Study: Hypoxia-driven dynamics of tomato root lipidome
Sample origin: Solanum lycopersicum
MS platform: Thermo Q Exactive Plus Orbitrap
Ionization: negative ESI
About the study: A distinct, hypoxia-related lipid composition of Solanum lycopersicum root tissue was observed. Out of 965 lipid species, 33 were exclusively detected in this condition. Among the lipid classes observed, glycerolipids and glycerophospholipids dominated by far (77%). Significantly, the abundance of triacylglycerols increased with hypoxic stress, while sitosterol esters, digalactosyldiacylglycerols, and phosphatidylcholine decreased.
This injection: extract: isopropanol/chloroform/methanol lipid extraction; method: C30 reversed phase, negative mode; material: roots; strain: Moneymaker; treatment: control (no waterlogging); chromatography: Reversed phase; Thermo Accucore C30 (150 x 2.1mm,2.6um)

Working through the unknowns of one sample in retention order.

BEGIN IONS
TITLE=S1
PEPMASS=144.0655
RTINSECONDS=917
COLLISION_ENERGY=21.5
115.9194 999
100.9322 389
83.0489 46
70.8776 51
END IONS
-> Likely inorganic or metal-containing ion. Estimated probability 0.80.

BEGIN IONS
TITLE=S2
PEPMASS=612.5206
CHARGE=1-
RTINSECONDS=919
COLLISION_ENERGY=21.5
566.5156 999 C35H68NO4- (CH2O2 lost)
250.0531 66
147.9164 57
75.9696 50
END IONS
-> Ion formula probably C36H70NO6-. Estimated probability 0.88.

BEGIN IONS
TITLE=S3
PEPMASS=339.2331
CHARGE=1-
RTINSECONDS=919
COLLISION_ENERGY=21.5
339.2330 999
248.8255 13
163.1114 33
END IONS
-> [M-H]- of C23H32O2, probably 2,2`-Methylenebis(6-tert-butyl-p-cresol), Cc1cc(Cc2cc(C)cc(C(C)(C)C)c2O)c(O)c(C(C)(C)C)c1.

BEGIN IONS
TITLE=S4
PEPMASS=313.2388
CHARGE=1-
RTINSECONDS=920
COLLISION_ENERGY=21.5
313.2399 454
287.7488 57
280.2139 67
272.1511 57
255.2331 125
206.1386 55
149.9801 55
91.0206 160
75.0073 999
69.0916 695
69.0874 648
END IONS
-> C18H33O4-; most likely C18H34O4 as [M-H]-. No structure assigned.

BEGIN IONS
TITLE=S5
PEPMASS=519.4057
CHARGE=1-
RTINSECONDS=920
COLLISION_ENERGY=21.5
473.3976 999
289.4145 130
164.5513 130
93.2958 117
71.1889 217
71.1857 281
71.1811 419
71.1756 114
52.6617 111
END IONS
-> Ion formula C32H55O5-; adduct and structure open. This scan alone may not settle the call. Some main peaks are unassigned, so the spectrum may be mixed.

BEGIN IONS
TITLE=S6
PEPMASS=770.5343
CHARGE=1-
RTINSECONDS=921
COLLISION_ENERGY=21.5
770.5352 999 C42H77NO9P- (precursor)
567.2099 52
508.3037 55 C24H47NO8P-
420.4854 48
283.2636 297 C18H35O2-
279.2612 80
279.2328 915 C18H31O2-
249.0787 57
235.8042 44
END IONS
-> C42H77NO9P-; most likely C42H78NO9P as [M-H]-. No structure assigned. Estimated probability 0.71.

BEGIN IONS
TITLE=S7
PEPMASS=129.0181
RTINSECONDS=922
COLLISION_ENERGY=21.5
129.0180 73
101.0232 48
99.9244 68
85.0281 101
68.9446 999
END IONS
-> Likely inorganic or metal-containing ion. This scan alone may not settle the call. Estimated probability 0.78. The spectrum may be mixed.

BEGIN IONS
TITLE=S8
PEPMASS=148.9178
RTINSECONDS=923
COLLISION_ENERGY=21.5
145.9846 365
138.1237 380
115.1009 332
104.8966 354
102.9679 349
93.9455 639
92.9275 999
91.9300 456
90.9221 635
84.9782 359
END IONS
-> Likely inorganic or metal-containing ion. Estimated probability 0.80. The spectrum may be mixed.
